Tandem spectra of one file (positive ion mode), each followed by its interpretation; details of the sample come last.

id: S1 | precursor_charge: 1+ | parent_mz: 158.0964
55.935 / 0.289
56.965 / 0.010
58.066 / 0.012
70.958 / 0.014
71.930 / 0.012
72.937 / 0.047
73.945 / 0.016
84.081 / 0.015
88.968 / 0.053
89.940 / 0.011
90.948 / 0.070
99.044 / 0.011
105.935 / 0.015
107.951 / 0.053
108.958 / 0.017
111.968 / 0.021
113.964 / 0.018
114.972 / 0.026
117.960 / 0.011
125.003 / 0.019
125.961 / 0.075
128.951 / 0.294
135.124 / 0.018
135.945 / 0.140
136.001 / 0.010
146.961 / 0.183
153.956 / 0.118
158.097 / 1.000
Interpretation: Tentative composition C11H12N+. Possibly formed in the source. Much of the strong signal is not assigned to this ion. RT = 94 s

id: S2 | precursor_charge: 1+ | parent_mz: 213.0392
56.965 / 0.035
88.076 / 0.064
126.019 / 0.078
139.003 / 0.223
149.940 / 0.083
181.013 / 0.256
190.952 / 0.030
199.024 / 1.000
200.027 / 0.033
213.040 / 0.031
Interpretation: Precursor loses CH4O to 181.013. Tentative composition C9H9O6+. This ion alone may not settle the call. RT = 80 s

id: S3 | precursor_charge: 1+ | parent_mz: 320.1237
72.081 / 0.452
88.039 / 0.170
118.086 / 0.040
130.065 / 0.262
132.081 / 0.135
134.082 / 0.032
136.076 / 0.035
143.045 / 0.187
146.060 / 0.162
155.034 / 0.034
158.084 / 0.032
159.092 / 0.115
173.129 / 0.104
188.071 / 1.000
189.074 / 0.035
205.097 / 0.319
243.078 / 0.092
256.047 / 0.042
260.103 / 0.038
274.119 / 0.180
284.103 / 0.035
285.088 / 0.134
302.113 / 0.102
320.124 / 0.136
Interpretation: Precursor loses H2O to 302.113, H2O + NH3 to 285.088, CH2O2 to 274.119. Fragment formulas: 274.119 C14H16N3O3+, 205.097 C11H13N2O2+, 188.071 C11H10NO2+, 143.045 C5H7N2O3+, 130.065 C9H8N+, 72.081 C4H10N+. [M+H]+ of C15H17N3O5; a weak lead is aspartyltryptophan, NC(CC(=O)O)C(=O)NC(Cc1c[nH]c2ccccc12)C(=O)O or something close to it. Class: Carboxylic acids and derivatives. RT = 96 s.
Structure candidates for C15H17N3O5 [M+H]+, most likely first: 70% aspartyltryptophan, NC(CC(=O)O)C(=O)NC(Cc1c[nH]c2ccccc12)C(=O)O; 3% NC(CC(=O)NC(Cc1c[nH]c2ccccc12)C(=O)O)C(=O)O; 27% other

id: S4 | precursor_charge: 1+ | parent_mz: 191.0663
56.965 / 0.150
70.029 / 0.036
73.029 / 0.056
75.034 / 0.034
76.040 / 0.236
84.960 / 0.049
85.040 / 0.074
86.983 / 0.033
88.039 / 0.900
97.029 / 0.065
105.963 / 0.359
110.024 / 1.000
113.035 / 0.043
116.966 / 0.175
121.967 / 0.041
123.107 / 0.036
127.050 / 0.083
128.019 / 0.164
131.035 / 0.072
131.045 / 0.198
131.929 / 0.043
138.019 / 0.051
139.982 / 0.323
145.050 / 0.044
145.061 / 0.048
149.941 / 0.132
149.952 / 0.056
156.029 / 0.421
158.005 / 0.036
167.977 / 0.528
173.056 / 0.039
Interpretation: Precursor loses H2O + NH3 to 156.029, C2H4O2 to 131.045. Fragment formulas: 156.029 C6H6NO4+, 110.024 C5H4NO2+, 88.039 C3H6NO2+, 76.040 C2H6NO2+. [M+H]+ of C6H10N2O5; a weak lead is NC(CC(=O)O)C(=O)NCC(=O)O or something close to it. Class: Carboxylic acids and derivatives. RT = 83 s.
Structure candidates for C6H10N2O5 [M+H]+, most likely first: 67% NC(CC(=O)O)C(=O)NCC(=O)O; 33% other

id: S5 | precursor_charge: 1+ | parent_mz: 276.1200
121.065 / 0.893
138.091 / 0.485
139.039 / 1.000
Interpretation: Tentative composition C13H19NNaO4+. This ion alone may not settle the call. RT = 88 s

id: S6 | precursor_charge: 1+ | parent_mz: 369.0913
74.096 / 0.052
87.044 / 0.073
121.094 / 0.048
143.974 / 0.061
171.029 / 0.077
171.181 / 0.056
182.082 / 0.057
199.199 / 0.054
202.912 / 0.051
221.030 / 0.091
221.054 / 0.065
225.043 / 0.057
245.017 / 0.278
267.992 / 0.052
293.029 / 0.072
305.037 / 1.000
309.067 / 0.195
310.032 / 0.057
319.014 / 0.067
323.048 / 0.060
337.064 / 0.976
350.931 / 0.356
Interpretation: Low-mass fragments fit 87.044 C4H7O2+, 74.096 C4H12N+. RT = 98 s

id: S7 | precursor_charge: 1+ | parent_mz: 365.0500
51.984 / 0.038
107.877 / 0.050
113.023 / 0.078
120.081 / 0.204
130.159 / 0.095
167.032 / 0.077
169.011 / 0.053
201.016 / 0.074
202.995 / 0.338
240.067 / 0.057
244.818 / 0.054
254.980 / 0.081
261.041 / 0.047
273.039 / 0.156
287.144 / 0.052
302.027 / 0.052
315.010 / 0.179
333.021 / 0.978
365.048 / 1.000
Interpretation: Low-mass fragments fit 130.159 C8H20N+, 120.081 C8H10N+, 113.023 C5H5O3+. Commonly read as 120.081 (phenylalanine immonium), though other structures fit. Formula candidates: C10H14N4O9P+ (65% of fragment height). RT = 84 s

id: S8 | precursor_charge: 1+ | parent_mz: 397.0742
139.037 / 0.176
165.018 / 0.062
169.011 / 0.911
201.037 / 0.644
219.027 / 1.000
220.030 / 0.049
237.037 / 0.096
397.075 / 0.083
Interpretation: Formula candidates: C15H18NaO11+ (92% of fragment height). The first would be C15H18O11 as [M+Na]+. RT = 99 s

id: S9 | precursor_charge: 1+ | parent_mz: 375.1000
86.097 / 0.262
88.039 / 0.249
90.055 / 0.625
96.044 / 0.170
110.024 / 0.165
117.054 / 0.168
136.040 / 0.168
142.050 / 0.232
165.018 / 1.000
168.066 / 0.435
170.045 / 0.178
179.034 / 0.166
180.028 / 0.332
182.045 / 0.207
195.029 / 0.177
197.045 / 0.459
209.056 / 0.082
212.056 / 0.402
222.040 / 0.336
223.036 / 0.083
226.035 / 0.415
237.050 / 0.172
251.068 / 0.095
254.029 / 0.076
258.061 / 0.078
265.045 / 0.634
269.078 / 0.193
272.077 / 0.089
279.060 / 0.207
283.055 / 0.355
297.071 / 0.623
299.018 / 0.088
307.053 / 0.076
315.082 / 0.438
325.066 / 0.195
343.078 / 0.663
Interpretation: Low-mass fragments fit 168.066 C8H10NO3+, 142.050 C6H8NO3+, 117.054 C5H9O3+, 110.024 C5H4NO2+, 90.055 C3H8NO2+, 88.039 C3H6NO2+, 86.097 C5H12N+. Commonly read as 86.097 (leucine or isoleucine immonium), though other structures fit. RT = 94 s

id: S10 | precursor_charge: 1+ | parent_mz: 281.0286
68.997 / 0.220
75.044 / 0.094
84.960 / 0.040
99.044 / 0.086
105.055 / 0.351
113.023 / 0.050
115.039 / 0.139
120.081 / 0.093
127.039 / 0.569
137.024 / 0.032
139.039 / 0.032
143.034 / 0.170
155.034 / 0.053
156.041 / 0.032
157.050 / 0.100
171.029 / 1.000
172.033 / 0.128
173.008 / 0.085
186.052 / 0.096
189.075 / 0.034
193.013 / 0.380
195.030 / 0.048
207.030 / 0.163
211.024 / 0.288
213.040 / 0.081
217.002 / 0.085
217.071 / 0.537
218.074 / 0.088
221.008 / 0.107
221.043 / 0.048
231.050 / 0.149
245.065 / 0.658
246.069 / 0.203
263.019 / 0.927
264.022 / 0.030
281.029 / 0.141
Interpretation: Precursor loses H2O to 263.019, C2H4O2 to 221.008, C2H2O3 to 207.030. Main product ions: 263.019 C12H7O7+, 211.024 C9H7O6+, 193.013 C9H5O5+. Tentative composition C12H9O8+. RT = 95 s

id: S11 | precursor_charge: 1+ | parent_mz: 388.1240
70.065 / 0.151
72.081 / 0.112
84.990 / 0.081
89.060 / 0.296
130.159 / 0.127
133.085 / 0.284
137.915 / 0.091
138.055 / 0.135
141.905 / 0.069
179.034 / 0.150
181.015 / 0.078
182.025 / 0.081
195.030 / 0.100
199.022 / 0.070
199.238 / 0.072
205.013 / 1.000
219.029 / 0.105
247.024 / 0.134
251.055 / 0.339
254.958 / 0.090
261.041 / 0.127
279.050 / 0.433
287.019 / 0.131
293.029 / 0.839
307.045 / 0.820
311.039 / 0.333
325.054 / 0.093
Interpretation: Tentative composition C16H22NO10+. RT = 83 s.
Structure candidates for C16H18O10 [M+NH4]+, most likely first: 21% COC(=O)C1=C(O)C(C(=O)OC)C2C(C(=O)OC)=C(O)C(C(=O)OC)C12; 79% other

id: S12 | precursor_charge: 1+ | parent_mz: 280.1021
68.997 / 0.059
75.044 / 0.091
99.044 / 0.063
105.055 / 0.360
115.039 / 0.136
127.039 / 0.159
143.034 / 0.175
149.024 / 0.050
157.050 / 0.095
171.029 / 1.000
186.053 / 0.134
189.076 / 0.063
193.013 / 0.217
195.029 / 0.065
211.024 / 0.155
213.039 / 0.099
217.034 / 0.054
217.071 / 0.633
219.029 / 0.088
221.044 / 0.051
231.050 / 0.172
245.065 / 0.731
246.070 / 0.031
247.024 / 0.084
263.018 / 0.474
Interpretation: Precursor loses H2O + NH3 to 245.065. Fragments: 245.065 C10H13O7+, 231.050 C9H11O7+, 217.071 C9H13O6+, 171.029 C7H7O5+, 143.034 C6H7O4+, 105.055 C4H9O3+. Tentative composition C10H18NO8+. RT = 94 s

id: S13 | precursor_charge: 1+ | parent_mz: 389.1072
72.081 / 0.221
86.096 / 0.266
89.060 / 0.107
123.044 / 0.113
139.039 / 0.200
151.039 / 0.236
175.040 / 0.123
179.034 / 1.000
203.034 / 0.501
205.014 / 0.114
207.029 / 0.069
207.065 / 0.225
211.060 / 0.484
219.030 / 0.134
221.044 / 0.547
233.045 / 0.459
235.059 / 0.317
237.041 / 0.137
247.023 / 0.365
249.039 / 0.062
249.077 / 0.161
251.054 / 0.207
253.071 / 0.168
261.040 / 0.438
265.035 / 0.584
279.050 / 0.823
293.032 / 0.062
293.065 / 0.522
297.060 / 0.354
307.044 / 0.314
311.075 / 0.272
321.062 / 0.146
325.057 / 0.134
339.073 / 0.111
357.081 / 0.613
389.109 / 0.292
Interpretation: Precursor loses CH4O to 357.081. Low-mass fragments fit 123.044 C7H7O2+, 89.060 C4H9O2+, 86.096 C5H12N+, 72.081 C4H10N+. Commonly read as 86.096 (leucine or isoleucine immonium), though other structures fit. RT = 96 s

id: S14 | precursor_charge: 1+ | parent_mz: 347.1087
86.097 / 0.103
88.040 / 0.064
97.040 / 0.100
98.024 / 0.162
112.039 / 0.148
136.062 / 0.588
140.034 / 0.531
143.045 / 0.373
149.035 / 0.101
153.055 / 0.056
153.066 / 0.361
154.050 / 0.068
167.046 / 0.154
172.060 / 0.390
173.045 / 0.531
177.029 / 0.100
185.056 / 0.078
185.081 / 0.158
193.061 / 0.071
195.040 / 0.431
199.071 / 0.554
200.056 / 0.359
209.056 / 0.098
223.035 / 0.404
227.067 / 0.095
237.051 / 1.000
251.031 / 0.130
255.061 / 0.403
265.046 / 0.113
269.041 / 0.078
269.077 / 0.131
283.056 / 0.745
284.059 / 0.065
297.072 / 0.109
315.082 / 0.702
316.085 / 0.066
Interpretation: Precursor loses CH4O to 315.082, C6H12O6 to 167.046. Formula candidates: C13H19N2O9+ (89% of fragment height). The first would be C13H18N2O9 as [M+H]+. Under C13H19N2O9+: fragments: 315.082 C12H15N2O8+, 283.056 C11H11N2O7+, 237.051 C10H9N2O5+. RT = 91 s

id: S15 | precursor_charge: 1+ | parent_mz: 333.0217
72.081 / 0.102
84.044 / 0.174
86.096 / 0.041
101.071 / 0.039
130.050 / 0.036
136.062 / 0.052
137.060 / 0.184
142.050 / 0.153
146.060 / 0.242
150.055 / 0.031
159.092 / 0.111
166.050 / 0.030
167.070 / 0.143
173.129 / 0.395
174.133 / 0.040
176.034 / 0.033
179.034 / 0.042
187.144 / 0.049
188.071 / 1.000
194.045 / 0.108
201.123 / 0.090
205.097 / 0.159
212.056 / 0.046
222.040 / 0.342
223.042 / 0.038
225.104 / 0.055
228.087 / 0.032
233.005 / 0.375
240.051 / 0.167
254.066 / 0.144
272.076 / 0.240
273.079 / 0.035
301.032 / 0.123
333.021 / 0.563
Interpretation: Tentative composition C13H10NaO9+. This ion alone may not settle the call. Much of the strong signal is not assigned to this ion. RT = 100 s

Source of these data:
Source given for the study: environmental samples
Mass spectrometer: Q Exactive
Preparation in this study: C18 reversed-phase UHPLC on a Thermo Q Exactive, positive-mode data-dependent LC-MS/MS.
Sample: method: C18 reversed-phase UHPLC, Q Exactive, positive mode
Dataset: EMP 500 Metabolomics
Repository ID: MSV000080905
